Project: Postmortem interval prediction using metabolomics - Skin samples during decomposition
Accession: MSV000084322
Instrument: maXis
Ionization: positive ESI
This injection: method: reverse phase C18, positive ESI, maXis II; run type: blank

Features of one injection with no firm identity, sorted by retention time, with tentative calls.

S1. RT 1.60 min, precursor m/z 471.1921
50-100%: [261.1101]
20-50%: [233.0687]
5-20%: [85.1062 90.0547 205.0912 207.0440 207.1029 [C12H15O3+] 234.0297 234.0854 245.9057 247.0740 260.9607 262.0538 262.1205 299.1222 337.0830 427.2199]
0-5%: [297.2659 373.2000 469.2213 469.3237]
Annotation: Ion formula probably C24H32NaO8+. A better scan would help confirm this. Confidence 0.74.

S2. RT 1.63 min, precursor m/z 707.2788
50-100%: [365.1310]
5-20%: [337.0863 365.0747 [C22H14NaO4+] 366.0906 366.1409]
0-5%: [396.0428 409.0517]
Annotation: Tentatively Di(propylene glycol) dibenzoate, CC(COCC(C)OC(=O)c1ccccc1)OC(=O)c1ccccc1 (C20H22O5, [2M+Na]+). This ion alone may not settle the call. Confidence 0.58.

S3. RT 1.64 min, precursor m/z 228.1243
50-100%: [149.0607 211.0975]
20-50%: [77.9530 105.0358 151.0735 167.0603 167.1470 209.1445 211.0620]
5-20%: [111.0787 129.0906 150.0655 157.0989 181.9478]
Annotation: Ion formula probably C11H18NO4+. A better scan would help confirm this. Some main peaks are unassigned, so the spectrum may be mixed.

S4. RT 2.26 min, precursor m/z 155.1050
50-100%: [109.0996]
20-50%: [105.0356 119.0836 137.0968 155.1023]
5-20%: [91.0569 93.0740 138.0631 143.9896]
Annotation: Ion formula probably C9H15O2+.

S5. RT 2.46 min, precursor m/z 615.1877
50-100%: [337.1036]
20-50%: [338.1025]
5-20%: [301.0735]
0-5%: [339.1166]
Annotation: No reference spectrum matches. No confident formula.

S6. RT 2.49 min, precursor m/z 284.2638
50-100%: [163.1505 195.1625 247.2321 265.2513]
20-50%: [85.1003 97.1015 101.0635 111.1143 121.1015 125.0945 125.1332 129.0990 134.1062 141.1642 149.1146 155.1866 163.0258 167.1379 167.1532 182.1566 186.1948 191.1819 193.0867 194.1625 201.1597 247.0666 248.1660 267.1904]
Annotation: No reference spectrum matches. No confident formula.

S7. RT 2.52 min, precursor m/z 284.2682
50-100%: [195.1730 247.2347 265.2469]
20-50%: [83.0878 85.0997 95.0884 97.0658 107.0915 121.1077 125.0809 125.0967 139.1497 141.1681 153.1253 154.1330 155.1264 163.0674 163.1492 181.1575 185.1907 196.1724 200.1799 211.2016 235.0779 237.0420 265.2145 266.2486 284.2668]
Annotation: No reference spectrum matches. No confident formula. Small ions: 139.1497 C10H19+, 85.0997 C6H13+.

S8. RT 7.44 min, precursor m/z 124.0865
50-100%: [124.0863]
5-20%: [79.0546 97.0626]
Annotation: The ion is C6H10N3+. A better scan would help confirm this.

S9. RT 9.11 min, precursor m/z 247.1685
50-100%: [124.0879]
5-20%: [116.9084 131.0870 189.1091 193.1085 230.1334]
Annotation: The ion at 124.0879 would be the monomer if this is a proton-bound dimer. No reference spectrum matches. Candidate ion formulas, none certain: C16H23O2+ (48% of fragment height).
